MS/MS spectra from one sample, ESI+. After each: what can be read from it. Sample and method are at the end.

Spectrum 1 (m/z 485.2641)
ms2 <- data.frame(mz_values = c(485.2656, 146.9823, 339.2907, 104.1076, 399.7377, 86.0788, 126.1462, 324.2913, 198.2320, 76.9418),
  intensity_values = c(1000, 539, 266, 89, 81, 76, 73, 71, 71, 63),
  ann = c("C23H43NaO7P+ (precursor)", "C2H5NaO4P+", "C21H39O3+", NA, NA, NA, NA, NA, NA, NA))
ID: Tentative composition C23H43NaO7P+. This ion alone may not settle the call. Confidence 0.89. RT = 6.3 min

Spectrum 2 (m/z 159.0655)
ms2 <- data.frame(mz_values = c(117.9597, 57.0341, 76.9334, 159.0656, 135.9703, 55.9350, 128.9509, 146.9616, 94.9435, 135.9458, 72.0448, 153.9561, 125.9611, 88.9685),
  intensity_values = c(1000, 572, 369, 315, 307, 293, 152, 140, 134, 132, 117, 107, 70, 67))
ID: C7H11O4+; most likely C7H10O4 as [M+H]+. No structure assigned. RT = 6.6 min

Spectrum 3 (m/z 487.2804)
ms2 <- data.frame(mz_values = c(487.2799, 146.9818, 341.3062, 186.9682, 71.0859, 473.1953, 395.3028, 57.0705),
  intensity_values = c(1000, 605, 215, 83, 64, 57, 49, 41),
  ann = c("C23H45NaO7P+ (precursor)", "C2H5NaO4P+", "C21H41O3+", NA, "C5H11+", NA, NA, "C4H9+"))
ID: Tentative composition C23H45NaO7P+. Confidence 0.57. RT = 6.8 min.
Structure candidates for C23H45O7P [M+Na]+, most likely first: CCCCCCCCCCCCCCCCCC(=O)OCC(O)COP1(=O)OCCO1 (in silico), p=0.14; none of these, p=0.86

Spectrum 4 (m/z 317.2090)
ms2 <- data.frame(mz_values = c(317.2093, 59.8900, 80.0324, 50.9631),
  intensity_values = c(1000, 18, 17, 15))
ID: Tentative composition C18H30NaO3+. A better scan would help confirm this. RT = 6.4 min

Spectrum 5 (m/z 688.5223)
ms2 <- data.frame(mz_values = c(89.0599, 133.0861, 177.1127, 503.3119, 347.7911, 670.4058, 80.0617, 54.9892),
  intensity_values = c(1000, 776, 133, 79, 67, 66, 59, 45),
  ann = c("C4H9O2+", "C6H13O3+", "C8H17O4+", NA, NA, NA, NA, NA))
ID: C34H74NO12+; most likely C34H70O12 as [M+NH4]+. No structure assigned. Class: Organooxygen compounds. Confidence 0.87. RT = 6.8 min.
Structure candidates for C34H70O12 [M+NH4]+, most likely first: CCCCCCCCCCCCOCCOCCOCCOCCOCCOCCOCCOCCOCCOCCOCCO, p=0.36; CCCCCCCCCCC(C)OCCOCCOCCOCCOCCOCCOCCOCCOCCOCCOCCO (in silico), p=0.04; none of these, p=0.60

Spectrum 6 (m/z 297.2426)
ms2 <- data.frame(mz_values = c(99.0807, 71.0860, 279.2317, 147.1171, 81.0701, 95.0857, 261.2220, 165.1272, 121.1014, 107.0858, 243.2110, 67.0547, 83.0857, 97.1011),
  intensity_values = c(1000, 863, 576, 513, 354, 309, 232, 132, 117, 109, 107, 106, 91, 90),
  ann = c("C6H11O+", "C5H11+", "C18H31O2+", "C11H15+", "C6H9+", "C7H11+", "C18H29O+", "C11H17O+", "C9H13+", "C8H11+", "C18H27+", "C5H7+", "C6H11+", "C7H13+"))
ID: A weak lead: FA 18:2;O, C18H32O3, [M+H]+. Confidence 0.68. RT = 6.6 min

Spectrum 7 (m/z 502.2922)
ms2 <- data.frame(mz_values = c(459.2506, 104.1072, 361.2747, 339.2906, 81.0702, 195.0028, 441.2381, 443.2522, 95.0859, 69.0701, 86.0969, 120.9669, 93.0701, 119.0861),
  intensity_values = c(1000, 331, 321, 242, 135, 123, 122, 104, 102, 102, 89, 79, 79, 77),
  ann = c("C21H41NaO7P+", "C5H14NO+", NA, "C21H39O3+", "C6H9+", "C3H9NaO6P+", "C21H39NaO6P+", "C21H41NaO6P+", "C7H11+", "C5H9+", "C5H12N+", NA, "C7H9+", "C9H11+"))
ID: C23H46NNaO7P+; most likely C23H46NO7P as [M+Na]+. No structure assigned. Class: Glycerophospholipids. Confidence 0.97. RT = 6.4 min

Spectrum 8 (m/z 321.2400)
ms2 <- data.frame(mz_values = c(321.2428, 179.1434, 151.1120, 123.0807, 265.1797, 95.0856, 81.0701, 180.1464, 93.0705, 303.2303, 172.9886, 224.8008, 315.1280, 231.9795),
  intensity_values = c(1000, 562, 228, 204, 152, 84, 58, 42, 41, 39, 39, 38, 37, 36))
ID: By mass alone: 95.0856 C7H11+, 93.0705 C7H9+, 81.0701 C6H9+. Candidate ion formulas, none certain: C18H34NaO3+ (63% of fragment height). RT = 6.3 min

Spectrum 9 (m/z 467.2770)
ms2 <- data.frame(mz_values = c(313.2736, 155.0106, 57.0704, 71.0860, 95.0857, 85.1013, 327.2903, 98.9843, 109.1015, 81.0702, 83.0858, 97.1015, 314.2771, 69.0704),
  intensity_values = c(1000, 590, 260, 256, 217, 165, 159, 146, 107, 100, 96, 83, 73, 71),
  ann = c("C19H37O3+", "C3H8O5P+", "C4H9+", "C5H11+", "C7H11+", "C6H13+", "C20H39O3+", "H4O4P+", "C8H13+", "C6H9+", "C6H11+", "C7H13+", NA, "C5H9+"))
ID: Tentative composition C22H44O8P+. Class: Glycerophospholipids. Confidence 0.68. RT = 6.5 min

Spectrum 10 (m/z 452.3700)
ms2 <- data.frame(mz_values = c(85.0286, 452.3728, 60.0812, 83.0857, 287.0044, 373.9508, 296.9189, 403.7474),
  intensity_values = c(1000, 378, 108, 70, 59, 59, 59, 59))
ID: By mass alone: 85.0286 C4H5O2+, 83.0857 C6H11+, 60.0812 C3H10N+. Commonly read as 85.0286 (the acylcarnitine marker), though other structures fit. RT = 6.8 min

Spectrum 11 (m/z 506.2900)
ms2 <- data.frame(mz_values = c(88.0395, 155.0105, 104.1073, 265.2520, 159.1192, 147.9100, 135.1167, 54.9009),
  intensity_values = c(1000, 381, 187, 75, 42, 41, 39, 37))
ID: By mass alone: 104.1073 C5H14NO+, 88.0395 C3H6NO2+. Commonly read as 104.1073 (choline), though other structures fit. RT = 6.3 min

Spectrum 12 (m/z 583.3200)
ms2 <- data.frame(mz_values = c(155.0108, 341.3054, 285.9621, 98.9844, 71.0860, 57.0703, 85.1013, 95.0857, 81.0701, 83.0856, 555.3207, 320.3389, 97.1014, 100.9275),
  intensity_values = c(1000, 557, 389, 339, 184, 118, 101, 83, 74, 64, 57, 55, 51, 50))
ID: By mass alone: 97.1014 C7H13+, 95.0857 C7H11+, 85.1013 C6H13+, 83.0856 C6H11+, 81.0701 C6H9+, 71.0860 C5H11+, 57.0703 C4H9+. RT = 6.7 min

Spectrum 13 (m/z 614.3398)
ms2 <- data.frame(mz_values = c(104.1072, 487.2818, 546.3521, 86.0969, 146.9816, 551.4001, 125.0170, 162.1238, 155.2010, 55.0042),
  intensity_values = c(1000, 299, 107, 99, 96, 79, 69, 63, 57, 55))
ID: By mass alone: 162.1238 C6H16N3O2+, 104.1072 C5H14NO+, 86.0969 C5H12N+. Commonly read as 104.1072 (choline), though other structures fit. RT = 6.8 min

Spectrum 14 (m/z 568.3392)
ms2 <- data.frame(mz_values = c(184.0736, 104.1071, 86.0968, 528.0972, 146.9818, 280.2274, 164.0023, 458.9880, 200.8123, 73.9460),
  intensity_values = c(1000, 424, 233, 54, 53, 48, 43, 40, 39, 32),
  ann = c("C5H15NO4P+", "C5H14NO+", "C5H12N+", NA, NA, "C17H30NO2+", NA, NA, NA, NA))
ID: A weak lead: LPC 22:6, C30H50NO7P, [M+H]+. Confidence 0.54. RT = 6.4 min

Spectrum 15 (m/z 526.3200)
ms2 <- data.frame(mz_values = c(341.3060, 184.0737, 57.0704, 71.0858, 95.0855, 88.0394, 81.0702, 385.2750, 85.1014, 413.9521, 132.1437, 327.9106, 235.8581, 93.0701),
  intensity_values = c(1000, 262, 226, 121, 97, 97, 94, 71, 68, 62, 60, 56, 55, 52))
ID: Candidate ion formulas, none certain: C28H48NO6S+ (81% of fragment height). If right, neutral C28H47NO6S, [M+H]+. Assuming C28H48NO6S+: main product ions: 385.2750 C25H37O3+, 341.3060 C21H41O3+, 95.0855 C7H11+, 93.0701 C7H9+, 88.0394 C3H6NO2+, 85.1014 C6H13+, 81.0702 C6H9+, 71.0858 C5H11+, 57.0704 C4H9+. RT = 6.6 min

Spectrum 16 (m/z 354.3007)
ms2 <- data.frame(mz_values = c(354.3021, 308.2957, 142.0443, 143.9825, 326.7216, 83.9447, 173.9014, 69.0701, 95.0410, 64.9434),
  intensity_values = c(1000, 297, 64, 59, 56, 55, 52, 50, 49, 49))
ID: Ion formula C21H40NO3+; adduct and structure open. RT = 6.7 min

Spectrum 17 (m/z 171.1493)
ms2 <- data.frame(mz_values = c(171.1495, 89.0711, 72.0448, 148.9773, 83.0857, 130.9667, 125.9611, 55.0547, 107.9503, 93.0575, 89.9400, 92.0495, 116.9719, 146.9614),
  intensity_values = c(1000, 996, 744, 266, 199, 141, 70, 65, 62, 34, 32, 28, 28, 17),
  ann = c("C9H19N2O+ (precursor)", "C3H9N2O+", "C3H6NO+", NA, "C6H11+", NA, NA, "C4H7+", NA, NA, NA, NA, NA, NA))
ID: [M+H]+ of C9H18N2O; best candidate, uncertain: 3-Cyclohexyl-1,1-dimethylurea, CN(C)C(=O)NC1CCCCC1. Confidence 0.58. RT = 6.5 min.
Structure candidates for C9H18N2O [M+H]+, most likely first: 3-Cyclohexyl-1,1-dimethylurea, CN(C)C(=O)NC1CCCCC1, p=0.58; none of these, p=0.42

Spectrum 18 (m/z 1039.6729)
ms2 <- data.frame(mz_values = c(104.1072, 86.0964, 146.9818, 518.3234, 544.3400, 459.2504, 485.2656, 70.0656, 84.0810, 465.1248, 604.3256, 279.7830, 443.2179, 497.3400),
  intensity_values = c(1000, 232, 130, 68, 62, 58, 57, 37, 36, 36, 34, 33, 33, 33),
  ann = c("C5H14NO+", "C5H12N+", NA, NA, NA, NA, NA, NA, NA, NA, NA, NA, NA, NA))
ID: Likely the lipid LPC 18:2 (C26H50NO7P, [2M+H]+). This ion alone may not settle the call. Confidence 0.84. RT = 6.3 min

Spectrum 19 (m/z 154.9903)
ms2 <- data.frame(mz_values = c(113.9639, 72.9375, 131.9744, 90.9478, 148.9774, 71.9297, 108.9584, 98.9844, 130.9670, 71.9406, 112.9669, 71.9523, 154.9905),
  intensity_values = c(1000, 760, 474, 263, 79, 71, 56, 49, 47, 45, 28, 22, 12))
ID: Reads as inorganic or metal-containing ion. Confidence 0.80. RT = 6.5 min

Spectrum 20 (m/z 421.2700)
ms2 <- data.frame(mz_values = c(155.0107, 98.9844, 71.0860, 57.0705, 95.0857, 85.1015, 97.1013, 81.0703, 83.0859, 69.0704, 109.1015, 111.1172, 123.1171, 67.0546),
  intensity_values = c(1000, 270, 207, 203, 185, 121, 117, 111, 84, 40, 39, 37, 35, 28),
  ann = c("C3H8O5P+", "H4O4P+", "C5H11+", "C4H9+", "C7H11+", "C6H13+", "C7H13+", "C6H9+", "C6H11+", NA, NA, NA, NA, NA))
ID: Tentative composition C21H42O6P+. Confidence 0.74. RT = 6.7 min.
Structure candidates for C21H41O6P [M+H]+, most likely first: CPA(18:0/0:0), CCCCCCCCCCCCCCCCCC(=O)OCC1COP(=O)(O)O1, p=0.41; none of these, p=0.59

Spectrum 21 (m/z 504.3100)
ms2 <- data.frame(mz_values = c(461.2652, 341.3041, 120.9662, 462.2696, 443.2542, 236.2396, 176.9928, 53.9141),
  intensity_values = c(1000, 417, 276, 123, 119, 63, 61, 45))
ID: Candidate ion formulas, none certain: C25H47NO7P+ (46% of fragment height). RT = 6.7 min

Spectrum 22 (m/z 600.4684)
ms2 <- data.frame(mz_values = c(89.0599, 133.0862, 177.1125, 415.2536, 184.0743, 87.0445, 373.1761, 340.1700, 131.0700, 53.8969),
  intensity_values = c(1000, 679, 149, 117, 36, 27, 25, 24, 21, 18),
  ann = c("C4H9O2+", "C6H13O3+", "C8H17O4+", "C18H39O10+", NA, NA, NA, NA, NA, NA))
ID: [M+NH4]+ of C30H62O10; probably Polidocanol, CCCCCCCCCCCCOCCOCCOCCOCCOCCOCCOCCOCCOCCO or a near isomer. Class: Organooxygen compounds. Confidence 0.86. RT = 6.8 min.
Structure candidates for C30H62O10 [M+NH4]+, most likely first: Polidocanol, CCCCCCCCCCCCOCCOCCOCCOCCOCCOCCOCCOCCOCCO, p=0.86; none of these, p=0.14

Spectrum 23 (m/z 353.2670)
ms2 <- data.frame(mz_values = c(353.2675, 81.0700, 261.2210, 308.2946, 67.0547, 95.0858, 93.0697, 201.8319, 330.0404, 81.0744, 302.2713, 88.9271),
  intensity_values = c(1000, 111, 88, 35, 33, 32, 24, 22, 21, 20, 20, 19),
  ann = c("C21H37O4+ (precursor)", "C6H9+", "C18H29O+", NA, "C5H7+", "C7H11+", "C7H9+", NA, NA, NA, NA, NA))
ID: Tentative composition C21H37O4+. A better scan would help confirm this. Confidence 0.75. RT = 6.8 min

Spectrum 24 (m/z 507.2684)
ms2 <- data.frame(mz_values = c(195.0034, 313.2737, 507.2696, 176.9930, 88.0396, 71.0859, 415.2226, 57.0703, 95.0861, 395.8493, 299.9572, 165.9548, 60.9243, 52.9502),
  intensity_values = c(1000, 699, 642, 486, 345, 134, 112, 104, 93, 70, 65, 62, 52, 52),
  ann = c("C3H9NaO6P+", "C19H37O3+", "C22H45NaO9P+ (precursor)", "C3H7NaO5P+", NA, "C5H11+", "C19H37NaO6P+", "C4H9+", "C7H11+", NA, NA, NA, NA, NA))
ID: Likely the lipid LPG 16:0 (C22H45O9P, [M+Na]+). Confidence 0.90. RT = 6.4 min

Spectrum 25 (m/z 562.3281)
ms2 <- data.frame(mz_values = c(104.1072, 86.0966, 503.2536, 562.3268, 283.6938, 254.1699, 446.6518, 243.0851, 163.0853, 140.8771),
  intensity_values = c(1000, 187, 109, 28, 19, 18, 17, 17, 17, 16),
  ann = c("C5H14NO+", "C5H12N+", "C23H45KO7P+", "C26H54KNO7P+ (precursor)", NA, NA, NA, NA, NA, NA))
ID: A weak lead: LPC 18:0, C26H54NO7P, [M+K]+. Confidence 0.56. RT = 6.8 min

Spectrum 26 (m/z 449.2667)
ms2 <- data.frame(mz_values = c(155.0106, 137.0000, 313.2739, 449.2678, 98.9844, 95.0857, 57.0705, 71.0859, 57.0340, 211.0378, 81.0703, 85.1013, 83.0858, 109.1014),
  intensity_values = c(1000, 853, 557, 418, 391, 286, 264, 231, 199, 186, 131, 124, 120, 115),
  ann = c("C3H8O5P+", "C3H6O4P+", "C19H37O3+", "C22H42O7P+ (precursor)", "H4O4P+", "C7H11+", "C4H9+", "C5H11+", "C3H5O+", "C6H12O6P+", "C6H9+", "C6H13+", "C6H11+", "C8H13+"))
ID: Tentative composition C22H42O7P+. This ion alone may not settle the call. Confidence 0.58. RT = 6.4 min

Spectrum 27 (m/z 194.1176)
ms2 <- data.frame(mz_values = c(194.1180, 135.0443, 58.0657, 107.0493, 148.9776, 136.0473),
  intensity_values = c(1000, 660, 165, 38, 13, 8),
  ann = c("C11H16NO2+ (precursor)", "C8H7O2+", "C3H8N+", "C7H7O+", NA, NA))
ID: [M]+ of C11H16NO2; best candidate, uncertain: (4-carboxyphenyl)methyl-trimethylazanium, C[N+](C)(C)Cc1ccc(C(=O)O)cc1. Confidence 0.58. RT = 6.3 min.
Structure candidates for C11H16NO2 [M]+, most likely first: (4-carboxyphenyl)methyl-trimethylazanium, C[N+](C)(C)Cc1ccc(C(=O)O)cc1, p=0.58; (3-carboxyphenyl)methyl-trimethylazanium, C[N+](C)(C)Cc1cccc(C(=O)O)c1, p=0.06; none of these, p=0.36

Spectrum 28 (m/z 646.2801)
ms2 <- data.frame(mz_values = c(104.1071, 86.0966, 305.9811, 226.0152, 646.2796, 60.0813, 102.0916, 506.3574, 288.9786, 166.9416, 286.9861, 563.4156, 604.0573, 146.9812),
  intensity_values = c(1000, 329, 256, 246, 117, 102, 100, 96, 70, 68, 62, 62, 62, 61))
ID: By mass alone: 104.1071 C5H14NO+, 102.0916 C5H12NO+, 86.0966 C5H12N+, 60.0813 C3H10N+. Commonly read as 104.1071 (choline), 86.0966 (leucine or isoleucine immonium), though other structures fit. RT = 6.8 min

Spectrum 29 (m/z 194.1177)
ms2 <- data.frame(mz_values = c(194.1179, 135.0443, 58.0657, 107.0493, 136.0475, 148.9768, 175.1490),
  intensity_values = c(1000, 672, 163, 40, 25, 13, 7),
  ann = c("C11H16NO2+ (precursor)", "C8H7O2+", "C3H8N+", "C7H7O+", NA, NA, NA))
ID: [M]+ of C11H16NO2; best candidate, uncertain: (4-carboxyphenyl)methyl-trimethylazanium, C[N+](C)(C)Cc1ccc(C(=O)O)cc1. Confidence 0.58. RT = 6.8 min.
Structure candidates for C11H16NO2 [M]+, most likely first: (4-carboxyphenyl)methyl-trimethylazanium, C[N+](C)(C)Cc1ccc(C(=O)O)cc1, p=0.58; (3-carboxyphenyl)methyl-trimethylazanium, C[N+](C)(C)Cc1cccc(C(=O)O)c1, p=0.06; none of these, p=0.36

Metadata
Sample origin: Mus musculus
MS platform: Q Exactive
Extract: methanol-water (1:1)
Material: jejunum
Method: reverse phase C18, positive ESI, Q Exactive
Title: ABX 3D Mouse Plates 1-16
Repository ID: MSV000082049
